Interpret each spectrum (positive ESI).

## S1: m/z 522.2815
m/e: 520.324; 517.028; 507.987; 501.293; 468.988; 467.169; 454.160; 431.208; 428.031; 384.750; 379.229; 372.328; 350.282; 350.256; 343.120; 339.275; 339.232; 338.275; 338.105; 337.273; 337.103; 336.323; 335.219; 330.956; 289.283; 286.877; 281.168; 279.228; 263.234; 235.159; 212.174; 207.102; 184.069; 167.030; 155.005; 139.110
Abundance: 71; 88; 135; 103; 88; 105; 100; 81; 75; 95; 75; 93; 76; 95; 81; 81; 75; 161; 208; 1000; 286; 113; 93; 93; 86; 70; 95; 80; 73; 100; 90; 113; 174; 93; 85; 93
ann: -; -; -; -; -; -; -; -; -; -; -; -; C18H41NO3P+; -; -; -; C23H31O2+; -; -; C21H37O3+; C13H22O8P+; C22H42NO+; C20H31O4+; -; -; -; -; -; -; -; -; C12H15O3+; -; -; -; -
Annotation: Tentatively the lipid LPS 18:2 (C24H44NO9P, [M+H]+). Eluted at 370 s.

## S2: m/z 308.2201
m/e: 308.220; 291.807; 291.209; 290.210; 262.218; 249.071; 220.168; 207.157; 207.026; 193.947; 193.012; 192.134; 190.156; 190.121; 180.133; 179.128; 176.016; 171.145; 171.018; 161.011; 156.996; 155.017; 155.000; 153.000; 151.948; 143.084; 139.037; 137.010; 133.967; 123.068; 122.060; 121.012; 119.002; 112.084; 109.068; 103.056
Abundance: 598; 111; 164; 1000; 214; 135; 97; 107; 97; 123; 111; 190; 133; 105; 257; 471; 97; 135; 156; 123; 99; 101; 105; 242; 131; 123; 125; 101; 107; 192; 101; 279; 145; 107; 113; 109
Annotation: C18H30NO3+; most likely C18H29NO3 as [M+H]+. No structure assigned. Some main peaks are unassigned, so the spectrum may be mixed. Eluted at 278 s.

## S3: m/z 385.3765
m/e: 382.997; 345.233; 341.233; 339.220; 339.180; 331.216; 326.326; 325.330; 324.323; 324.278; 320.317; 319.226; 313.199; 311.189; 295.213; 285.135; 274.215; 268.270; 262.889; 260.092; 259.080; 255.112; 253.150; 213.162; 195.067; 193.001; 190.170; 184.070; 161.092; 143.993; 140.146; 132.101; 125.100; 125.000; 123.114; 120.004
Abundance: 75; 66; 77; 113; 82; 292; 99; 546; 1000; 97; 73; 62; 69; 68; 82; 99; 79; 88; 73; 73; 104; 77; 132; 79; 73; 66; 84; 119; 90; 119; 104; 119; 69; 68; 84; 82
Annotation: Tentative composition C23H49N2O2+. Some main peaks are unassigned, so the spectrum may be mixed. Eluted at 429 s.

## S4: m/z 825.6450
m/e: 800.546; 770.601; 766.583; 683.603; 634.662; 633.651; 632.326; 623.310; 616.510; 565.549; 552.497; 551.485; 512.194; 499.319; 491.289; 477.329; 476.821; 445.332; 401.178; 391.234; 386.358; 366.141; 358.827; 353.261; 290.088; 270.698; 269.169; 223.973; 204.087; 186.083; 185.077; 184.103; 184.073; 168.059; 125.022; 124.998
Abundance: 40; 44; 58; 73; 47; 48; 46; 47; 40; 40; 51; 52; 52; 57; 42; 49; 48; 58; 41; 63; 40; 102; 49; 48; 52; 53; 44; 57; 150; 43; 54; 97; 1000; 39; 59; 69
ann: -; C44H85NO7P+; -; -; -; C43H85O2+; -; -; -; -; C34H66NO4+; -; -; C27H48O6P+; C23H44N2O7P+; -; -; -; -; -; -; -; -; -; -; -; -; -; -; -; -; -; C5H15NO4P+; -; C6H5O3+; C4HN2O3+
Annotation: C47H90N2O7P+; most likely C47H89N2O7P as [M+H]+. No structure assigned. Eluted at 471 s.

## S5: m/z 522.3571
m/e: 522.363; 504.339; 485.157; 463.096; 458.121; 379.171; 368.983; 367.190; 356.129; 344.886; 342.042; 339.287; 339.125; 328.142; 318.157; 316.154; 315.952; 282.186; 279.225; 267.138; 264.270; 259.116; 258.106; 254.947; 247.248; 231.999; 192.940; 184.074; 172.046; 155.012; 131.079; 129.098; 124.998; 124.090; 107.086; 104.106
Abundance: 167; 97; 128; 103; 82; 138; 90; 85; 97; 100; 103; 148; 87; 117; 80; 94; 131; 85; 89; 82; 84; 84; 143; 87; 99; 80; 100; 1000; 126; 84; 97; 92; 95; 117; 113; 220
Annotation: Low-mass fragments fit 107.086 C8H11+, 104.106 C5H14NO+. Often a marker: 104.106 (choline); isomers are possible. No formula scored well. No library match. Eluted at 409 s.

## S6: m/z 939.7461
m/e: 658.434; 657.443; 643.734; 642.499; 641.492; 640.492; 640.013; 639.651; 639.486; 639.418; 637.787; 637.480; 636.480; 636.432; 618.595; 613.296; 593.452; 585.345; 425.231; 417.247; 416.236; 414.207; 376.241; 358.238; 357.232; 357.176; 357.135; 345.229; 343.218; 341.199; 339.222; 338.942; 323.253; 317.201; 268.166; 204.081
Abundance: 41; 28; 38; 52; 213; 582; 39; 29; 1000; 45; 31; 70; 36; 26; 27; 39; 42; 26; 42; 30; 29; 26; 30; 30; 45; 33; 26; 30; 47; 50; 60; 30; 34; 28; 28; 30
ann: -; -; -; -; -; -; -; -; C36H68N2O5P+; -; -; -; -; -; -; -; -; -; -; -; -; -; -; -; -; -; -; -; -; -; -; -; -; -; -; -
Annotation: Tentatively the lipid PC 46:4 (C54H100NO8P, [M+NH4]+). Eluted at 434 s.

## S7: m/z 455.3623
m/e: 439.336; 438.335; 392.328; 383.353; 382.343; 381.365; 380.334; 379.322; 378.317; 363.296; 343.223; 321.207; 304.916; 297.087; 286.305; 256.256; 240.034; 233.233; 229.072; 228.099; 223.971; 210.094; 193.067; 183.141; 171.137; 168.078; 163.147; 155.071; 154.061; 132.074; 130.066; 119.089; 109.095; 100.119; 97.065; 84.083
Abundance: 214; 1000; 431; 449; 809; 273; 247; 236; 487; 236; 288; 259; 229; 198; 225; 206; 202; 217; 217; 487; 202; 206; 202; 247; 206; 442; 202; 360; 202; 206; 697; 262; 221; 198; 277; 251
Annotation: Mass differences fit NH3 to 438.335, C2H2O3 to 381.365. Low-mass fragments fit 163.147 C12H19+, 97.065 C6H9O+. No formula scored well. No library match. Eluted at 473 s.

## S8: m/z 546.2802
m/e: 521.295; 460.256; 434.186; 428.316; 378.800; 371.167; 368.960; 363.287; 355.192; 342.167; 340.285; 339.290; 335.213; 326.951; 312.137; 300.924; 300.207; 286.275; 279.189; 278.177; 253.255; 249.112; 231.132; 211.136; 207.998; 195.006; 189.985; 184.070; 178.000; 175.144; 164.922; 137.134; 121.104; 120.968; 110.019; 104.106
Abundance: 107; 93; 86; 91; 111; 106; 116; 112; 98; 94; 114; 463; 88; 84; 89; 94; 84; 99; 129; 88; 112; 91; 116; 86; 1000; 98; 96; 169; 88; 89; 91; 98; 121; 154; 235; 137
ann: -; -; -; -; -; -; -; C23H39O3+; -; C13H29NO7P+; C20H38NO3+; C21H39O3+; -; -; -; -; -; C17H36NO2+; -; -; -; C14H17O4+; -; -; -; -; -; -; -; -; -; -; -; C2H2O4P+; -; C5H14NO+
Annotation: Tentative composition C26H45NO9P+. This spectrum alone may not be enough to confirm it. Eluted at 387 s.

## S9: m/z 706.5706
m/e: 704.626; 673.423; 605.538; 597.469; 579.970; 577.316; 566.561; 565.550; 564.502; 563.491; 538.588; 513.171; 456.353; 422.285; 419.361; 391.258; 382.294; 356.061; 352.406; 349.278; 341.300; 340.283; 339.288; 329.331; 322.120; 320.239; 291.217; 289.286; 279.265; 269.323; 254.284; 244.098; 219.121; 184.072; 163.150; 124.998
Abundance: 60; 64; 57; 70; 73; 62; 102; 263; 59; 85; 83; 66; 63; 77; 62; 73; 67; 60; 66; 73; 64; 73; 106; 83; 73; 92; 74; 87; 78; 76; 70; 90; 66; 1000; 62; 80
ann: -; -; -; -; -; -; -; C37H73O3+; -; -; C36H76NO+; -; -; -; C24H52O3P+; C20H40O5P+; C22H40NO4+; -; -; -; -; C20H38NO3+; C21H39O3+; -; -; -; -; C21H37+; -; -; C17H36N+; -; -; C5H15NO4P+; -; -
Annotation: Tentative composition C39H81NO7P+. Class: Glycerophospholipids. Eluted at 527 s.

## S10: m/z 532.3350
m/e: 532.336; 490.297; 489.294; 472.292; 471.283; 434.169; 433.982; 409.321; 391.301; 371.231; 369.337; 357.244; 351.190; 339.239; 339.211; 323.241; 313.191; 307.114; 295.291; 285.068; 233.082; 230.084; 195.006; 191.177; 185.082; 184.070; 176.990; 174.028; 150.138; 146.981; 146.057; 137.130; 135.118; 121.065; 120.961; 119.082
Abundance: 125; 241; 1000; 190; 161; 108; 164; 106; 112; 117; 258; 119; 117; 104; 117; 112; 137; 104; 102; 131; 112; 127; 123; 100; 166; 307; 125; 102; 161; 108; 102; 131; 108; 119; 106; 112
ann: C25H52NNaO7P+ (precursor); -; C23H47NaO7P+; -; C23H45NaO6P+; -; -; -; -; C18H37NaO4P+; C23H45O3+; -; -; -; -; -; -; -; -; -; -; -; -; -; -; -; -; C4H10NNaO3P+; -; C2H5NaO4P+; -; -; -; C8H9O+; -; -
Annotation: Likely the lipid LPE 20:0 (C25H52NO7P, [M+Na]+). Eluted at 462 s.

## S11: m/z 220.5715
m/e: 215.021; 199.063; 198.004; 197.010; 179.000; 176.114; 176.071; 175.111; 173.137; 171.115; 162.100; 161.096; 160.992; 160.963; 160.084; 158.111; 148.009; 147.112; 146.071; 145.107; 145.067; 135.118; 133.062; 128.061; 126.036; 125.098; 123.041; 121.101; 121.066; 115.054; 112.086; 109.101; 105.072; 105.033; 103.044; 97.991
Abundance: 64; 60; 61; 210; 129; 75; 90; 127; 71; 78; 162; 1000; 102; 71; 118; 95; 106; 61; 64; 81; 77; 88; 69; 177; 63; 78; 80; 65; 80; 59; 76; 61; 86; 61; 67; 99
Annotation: No formula scored well. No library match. Eluted at 409 s.

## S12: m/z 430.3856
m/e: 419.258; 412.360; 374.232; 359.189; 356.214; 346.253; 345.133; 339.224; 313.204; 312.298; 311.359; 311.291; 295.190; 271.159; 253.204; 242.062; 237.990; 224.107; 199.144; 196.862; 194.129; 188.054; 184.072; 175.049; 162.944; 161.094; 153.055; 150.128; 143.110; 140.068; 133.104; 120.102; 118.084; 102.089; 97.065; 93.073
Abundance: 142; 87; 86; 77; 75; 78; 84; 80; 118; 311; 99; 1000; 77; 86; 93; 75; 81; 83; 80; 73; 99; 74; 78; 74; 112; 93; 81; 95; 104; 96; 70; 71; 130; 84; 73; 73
ann: -; -; -; -; -; -; -; -; -; -; -; C20H39O2+; -; -; -; -; -; -; -; -; -; -; -; -; -; C11H13O+; -; C10H16N+; -; -; -; C5H14NO2+; -; -; C6H9O+; -
Annotation: Tentative composition C25H52NO4+. Eluted at 441 s.

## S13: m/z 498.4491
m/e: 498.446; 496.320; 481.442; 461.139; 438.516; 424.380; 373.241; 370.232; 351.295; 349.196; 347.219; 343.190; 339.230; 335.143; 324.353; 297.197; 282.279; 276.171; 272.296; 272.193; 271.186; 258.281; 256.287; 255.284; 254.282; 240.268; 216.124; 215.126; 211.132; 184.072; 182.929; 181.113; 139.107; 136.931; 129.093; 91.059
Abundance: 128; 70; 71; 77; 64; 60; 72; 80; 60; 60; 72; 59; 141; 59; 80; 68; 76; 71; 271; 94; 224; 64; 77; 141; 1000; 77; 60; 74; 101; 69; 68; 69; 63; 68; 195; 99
ann: C30H60NO4+ (precursor); -; -; -; -; C26H50NO3+; -; -; -; -; -; -; -; -; -; -; C18H36NO+; -; -; -; -; -; -; -; C17H36N+; C16H34N+; -; C11H19O4+; C12H19O3+; -; -; -; -; -; -; -
Annotation: Tentative composition C30H60NO4+. Eluted at 482 s.

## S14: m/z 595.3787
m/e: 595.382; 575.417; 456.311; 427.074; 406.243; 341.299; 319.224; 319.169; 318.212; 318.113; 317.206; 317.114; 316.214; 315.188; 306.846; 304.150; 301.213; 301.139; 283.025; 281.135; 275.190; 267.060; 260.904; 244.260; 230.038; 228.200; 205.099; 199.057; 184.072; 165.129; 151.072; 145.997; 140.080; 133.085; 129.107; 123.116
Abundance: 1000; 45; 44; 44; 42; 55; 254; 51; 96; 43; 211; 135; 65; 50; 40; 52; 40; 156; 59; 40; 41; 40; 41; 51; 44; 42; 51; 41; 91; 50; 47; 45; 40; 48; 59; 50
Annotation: Low-mass fragments fit 123.116 C9H15+. No formula scored well. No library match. Eluted at 420 s.

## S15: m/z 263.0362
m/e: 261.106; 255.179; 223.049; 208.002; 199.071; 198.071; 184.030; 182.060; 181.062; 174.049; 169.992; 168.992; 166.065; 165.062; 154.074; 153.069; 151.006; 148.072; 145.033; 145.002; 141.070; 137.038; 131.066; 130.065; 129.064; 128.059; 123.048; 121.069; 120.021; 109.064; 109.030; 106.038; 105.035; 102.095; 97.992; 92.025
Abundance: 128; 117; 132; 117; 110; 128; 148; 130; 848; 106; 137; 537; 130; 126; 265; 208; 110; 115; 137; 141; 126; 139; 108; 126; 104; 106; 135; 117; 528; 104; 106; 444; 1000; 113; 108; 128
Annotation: Low-mass fragments fit 141.070 C11H9+. No formula scored well. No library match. Eluted at 237 s.

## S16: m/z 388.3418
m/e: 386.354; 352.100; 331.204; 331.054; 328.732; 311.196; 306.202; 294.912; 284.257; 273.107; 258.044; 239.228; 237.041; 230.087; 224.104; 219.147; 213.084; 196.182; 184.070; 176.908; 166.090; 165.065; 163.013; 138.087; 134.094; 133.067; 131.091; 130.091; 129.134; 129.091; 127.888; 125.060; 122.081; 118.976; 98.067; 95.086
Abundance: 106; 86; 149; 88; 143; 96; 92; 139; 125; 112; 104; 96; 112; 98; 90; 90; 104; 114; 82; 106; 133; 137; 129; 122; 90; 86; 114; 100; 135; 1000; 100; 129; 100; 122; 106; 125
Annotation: Tentative composition C22H46NO4+. This scan alone may not settle the call. Some main peaks are unassigned, so the spectrum may be mixed. Eluted at 394 s.

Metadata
Organism: Homo sapiens
Instrument: maXis
Clinical group: cystic fibrosis
Material: cystic fibrosis sputum
Dose: pH 6.5
Treatment: culture in medium at set pH
Dataset: WinCF pH Experiment Dec 2015
Tags: Cystic Fibrosis
